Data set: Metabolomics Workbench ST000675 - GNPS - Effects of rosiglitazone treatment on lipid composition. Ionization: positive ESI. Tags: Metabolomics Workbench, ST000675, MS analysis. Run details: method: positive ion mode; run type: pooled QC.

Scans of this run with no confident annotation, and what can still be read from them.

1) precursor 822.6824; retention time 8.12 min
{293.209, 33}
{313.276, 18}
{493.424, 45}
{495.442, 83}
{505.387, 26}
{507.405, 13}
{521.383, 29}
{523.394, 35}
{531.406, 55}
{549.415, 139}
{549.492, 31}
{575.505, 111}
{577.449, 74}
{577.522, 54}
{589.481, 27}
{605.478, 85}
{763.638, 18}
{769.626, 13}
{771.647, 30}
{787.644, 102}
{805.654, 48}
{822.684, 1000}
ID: Best ion formula, uncertain: C49H92NO8+.
Assigned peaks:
  m/z 313.276 C19H37O3+
  m/z 493.424 C31H57O4+
  m/z 495.442 C31H59O4+
  m/z 505.387 C31H53O5+
  m/z 507.405 C31H55O5+
  m/z 521.383 C31H53O6+
  m/z 549.415 C33H57O6+
  m/z 549.492 C35H65O4+
  m/z 575.505 C37H67O4+
  m/z 577.449 C35H61O6+
  m/z 577.522 C37H69O4+
  m/z 589.481 C37H65O5+
  m/z 605.478 C37H65O6+
  m/z 763.638 C46H85NO7+•
  m/z 787.644 C49H87O7+ (loss of H2O + NH3)
  m/z 805.654 C49H89O8+ (loss of NH3)
  m/z 822.684 C49H92NO8+ precursor

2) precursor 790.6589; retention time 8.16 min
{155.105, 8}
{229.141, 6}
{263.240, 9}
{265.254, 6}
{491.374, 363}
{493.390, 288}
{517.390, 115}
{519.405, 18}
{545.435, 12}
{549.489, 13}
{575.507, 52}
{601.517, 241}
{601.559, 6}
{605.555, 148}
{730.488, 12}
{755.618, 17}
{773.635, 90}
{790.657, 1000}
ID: Best ion formula, uncertain: C48H88NO7+.
Assigned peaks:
  m/z 491.374 C30H51O5+
  m/z 493.390 C30H53O5+
  m/z 517.390 C32H53O5+
  m/z 519.405 C32H55O5+
  m/z 575.507 C37H67O4+
  m/z 605.555 C39H73O4+
  m/z 755.618 C48H83O6+ (loss of H2O + NH3)
  m/z 773.635 C48H85O7+ (loss of NH3)
  m/z 790.657 C48H88NO7+ precursor

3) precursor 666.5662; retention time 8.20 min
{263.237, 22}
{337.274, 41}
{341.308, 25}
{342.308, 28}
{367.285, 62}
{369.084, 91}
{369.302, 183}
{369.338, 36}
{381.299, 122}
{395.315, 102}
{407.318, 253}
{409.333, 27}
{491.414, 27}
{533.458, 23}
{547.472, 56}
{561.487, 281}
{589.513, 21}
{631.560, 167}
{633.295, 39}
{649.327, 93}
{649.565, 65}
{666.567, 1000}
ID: Best ion formula, uncertain: C40H76NO6+. (p = 0.82).
Assigned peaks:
  m/z 263.237 C18H31O+
  m/z 337.274 C21H37O3+
  m/z 367.285 C22H39O4+
  m/z 369.302 C22H41O4+
  m/z 369.338 C23H45O3+
  m/z 381.299 C23H41O4+
  m/z 395.315 C24H43O4+
  m/z 407.318 C25H43O4+
  m/z 409.333 C25H45O4+
  m/z 491.414 C31H55O4+
  m/z 533.458 C34H61O4+
  m/z 547.472 C35H63O4+
  m/z 561.487 C36H65O4+
  m/z 649.565 C40H75NO5+•
  m/z 666.567 C40H76NO6+ precursor

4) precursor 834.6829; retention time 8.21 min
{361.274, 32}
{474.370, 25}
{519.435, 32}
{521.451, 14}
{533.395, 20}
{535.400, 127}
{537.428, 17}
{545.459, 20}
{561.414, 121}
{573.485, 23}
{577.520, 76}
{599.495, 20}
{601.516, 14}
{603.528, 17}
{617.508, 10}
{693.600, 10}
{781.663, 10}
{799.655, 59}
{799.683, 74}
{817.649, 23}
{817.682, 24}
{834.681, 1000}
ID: A weak lead: HexCer 42:1;O2, C48H93NO8, [M+Na]+. Another ion of the same compound would help confirm this. (p = 0.57).
Assigned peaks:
  m/z 535.400 C30H56NaO6+
  m/z 545.459 C33H62NaO4+
  m/z 561.414 C32H58NaO6+
  m/z 573.485 C35H66NaO4+
  m/z 601.516 C37H70NaO4+
  m/z 693.600 C41H82NaO6+
  m/z 834.681 C48H93NNaO8+ precursor

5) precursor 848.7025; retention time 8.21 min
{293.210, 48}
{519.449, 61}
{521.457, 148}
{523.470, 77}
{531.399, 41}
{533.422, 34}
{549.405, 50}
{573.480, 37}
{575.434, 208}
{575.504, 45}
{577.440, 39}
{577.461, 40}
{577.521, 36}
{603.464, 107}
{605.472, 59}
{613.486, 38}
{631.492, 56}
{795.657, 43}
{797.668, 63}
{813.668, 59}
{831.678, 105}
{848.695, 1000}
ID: Best ion formula, uncertain: C51H94NO8+. (p = 0.70).
Assigned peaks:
  m/z 521.457 C33H61O4+
  m/z 523.470 C33H63O4+
  m/z 533.422 C33H57O5+
  m/z 549.405 C32H55NO6+•
  m/z 573.480 C36H63NO4+•
  m/z 575.434 C35H59O6+
  m/z 575.504 C37H67O4+
  m/z 577.521 C37H69O4+
  m/z 603.464 C37H63O6+
  m/z 631.492 C39H67O6+
  m/z 795.657 C51H87O6+ (loss of 2 H2O + NH3)
  m/z 831.678 C51H91O8+ (loss of NH3)
  m/z 848.695 C51H94NO8+ precursor

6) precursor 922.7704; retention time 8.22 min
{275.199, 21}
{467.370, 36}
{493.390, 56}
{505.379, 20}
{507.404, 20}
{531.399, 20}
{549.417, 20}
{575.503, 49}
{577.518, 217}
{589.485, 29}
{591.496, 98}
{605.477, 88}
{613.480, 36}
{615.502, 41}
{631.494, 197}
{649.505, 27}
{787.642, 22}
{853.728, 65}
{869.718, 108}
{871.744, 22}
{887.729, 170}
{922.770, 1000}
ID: Likely formula C55H100O9 ([M+NH4]+, ion C55H104NO9+).

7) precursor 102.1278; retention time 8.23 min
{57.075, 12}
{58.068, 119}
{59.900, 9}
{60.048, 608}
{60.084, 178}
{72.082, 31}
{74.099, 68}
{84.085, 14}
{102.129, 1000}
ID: Best ion formula, uncertain: C6H16N+.

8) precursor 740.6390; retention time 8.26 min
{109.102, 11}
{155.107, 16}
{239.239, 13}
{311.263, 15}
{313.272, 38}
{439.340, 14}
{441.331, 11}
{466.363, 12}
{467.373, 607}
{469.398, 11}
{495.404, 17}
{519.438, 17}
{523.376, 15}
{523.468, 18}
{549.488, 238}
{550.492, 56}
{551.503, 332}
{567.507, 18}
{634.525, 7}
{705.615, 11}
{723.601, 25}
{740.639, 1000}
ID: Best ion formula, uncertain: C44H86NO7+.
Assigned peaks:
  m/z 467.373 C28H51O5+
  m/z 549.488 C35H65O4+
  m/z 551.503 C35H67O4+
  m/z 740.639 C44H86NO7+ precursor

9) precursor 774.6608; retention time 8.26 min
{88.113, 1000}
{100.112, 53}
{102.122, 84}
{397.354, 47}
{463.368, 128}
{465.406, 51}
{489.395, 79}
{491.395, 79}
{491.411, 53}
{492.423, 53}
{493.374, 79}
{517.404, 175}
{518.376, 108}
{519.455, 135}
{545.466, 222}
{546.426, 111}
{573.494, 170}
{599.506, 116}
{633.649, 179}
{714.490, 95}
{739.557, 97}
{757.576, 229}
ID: Best ion formula, uncertain: C48H88NO6+. (p = 0.76).
Assigned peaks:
  m/z 463.368 C28H49NO4+•
  m/z 489.395 C31H53O4+
  m/z 491.411 C31H55O4+
  m/z 599.506 C39H67O4+

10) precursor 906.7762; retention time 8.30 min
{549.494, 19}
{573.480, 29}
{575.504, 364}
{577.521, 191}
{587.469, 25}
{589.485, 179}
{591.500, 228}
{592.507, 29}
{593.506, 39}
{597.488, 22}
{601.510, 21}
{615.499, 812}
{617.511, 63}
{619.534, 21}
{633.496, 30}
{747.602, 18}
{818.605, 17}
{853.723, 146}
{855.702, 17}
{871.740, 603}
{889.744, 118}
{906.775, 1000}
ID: Ion formula C55H104NO8+; adduct and structure open. Likely class: Glycerolipids. (p = 0.97).
Assigned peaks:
  m/z 575.504 C37H67O4+
  m/z 577.521 C37H69O4+
  m/z 589.485 C37H65O5+
  m/z 591.500 C37H67O5+
  m/z 871.740 C55H99O7+ (loss of H2O + NH3)
  m/z 906.775 C55H104NO8+ precursor

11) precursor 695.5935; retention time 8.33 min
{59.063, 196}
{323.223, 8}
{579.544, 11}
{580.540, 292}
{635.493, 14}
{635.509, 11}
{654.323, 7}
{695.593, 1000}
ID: Ion formula C41H79N2O6+; adduct and structure open. Another ion of the same compound would help confirm this.

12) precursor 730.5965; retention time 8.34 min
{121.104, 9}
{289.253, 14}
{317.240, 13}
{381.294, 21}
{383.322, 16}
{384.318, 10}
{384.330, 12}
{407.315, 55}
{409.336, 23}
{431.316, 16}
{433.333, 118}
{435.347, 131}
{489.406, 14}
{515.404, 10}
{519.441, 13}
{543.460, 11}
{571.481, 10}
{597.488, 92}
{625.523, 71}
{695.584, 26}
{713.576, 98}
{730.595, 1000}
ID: Best ion formula, uncertain: C45H80NO6+. (p = 0.69).
Assigned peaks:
  m/z 289.253 C20H33O+
  m/z 407.315 C25H43O4+
  m/z 409.336 C28H43NO+•
  m/z 431.316 C27H43O4+
  m/z 433.333 C27H45O4+
  m/z 435.347 C27H47O4+
  m/z 519.441 C33H59O4+
  m/z 543.460 C32H63O6+
  m/z 597.488 C39H65O4+
  m/z 695.584 C45H77NO4+•
  m/z 713.576 C45H77O6+ (loss of NH3)
  m/z 730.595 C45H80NO6+ precursor

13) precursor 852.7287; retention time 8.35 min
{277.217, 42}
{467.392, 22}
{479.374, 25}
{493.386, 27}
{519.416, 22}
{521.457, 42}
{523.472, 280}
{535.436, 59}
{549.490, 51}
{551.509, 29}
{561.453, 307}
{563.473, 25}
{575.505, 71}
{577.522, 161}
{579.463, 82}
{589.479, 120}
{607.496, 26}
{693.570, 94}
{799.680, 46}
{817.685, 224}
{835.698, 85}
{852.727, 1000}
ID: Best ion formula, uncertain: C51H98NO8+. Likely class: Glycerolipids. (p = 0.86).
Assigned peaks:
  m/z 277.217 C18H29O2+
  m/z 467.392 C32H51O2+
  m/z 479.374 C29H51O5+
  m/z 521.457 C33H61O4+
  m/z 523.472 C33H63O4+
  m/z 535.436 C33H59O5+
  m/z 549.490 C35H65O4+
  m/z 575.505 C37H67O4+
  m/z 577.522 C37H69O4+
  m/z 579.463 C35H63O6+
  m/z 607.496 C37H67O6+
  m/z 693.570 C42H77O7+
  m/z 799.680 C51H91O6+ (loss of 2 H2O + NH3)
  m/z 852.727 C51H98NO8+ precursor

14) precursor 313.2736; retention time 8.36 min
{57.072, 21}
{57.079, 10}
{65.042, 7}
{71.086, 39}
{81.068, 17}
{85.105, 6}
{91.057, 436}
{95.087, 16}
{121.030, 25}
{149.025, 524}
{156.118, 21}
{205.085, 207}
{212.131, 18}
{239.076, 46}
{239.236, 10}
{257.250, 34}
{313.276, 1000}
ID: Best ion formula, uncertain: C19H37O3+. A better scan would help confirm this.

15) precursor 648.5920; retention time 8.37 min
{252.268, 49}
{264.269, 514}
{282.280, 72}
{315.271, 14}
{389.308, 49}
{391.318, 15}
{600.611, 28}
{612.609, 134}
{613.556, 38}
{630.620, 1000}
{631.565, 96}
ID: Ion formula C41H78NO4+; adduct and structure open. Some main peaks are unassigned, so the spectrum may be mixed.
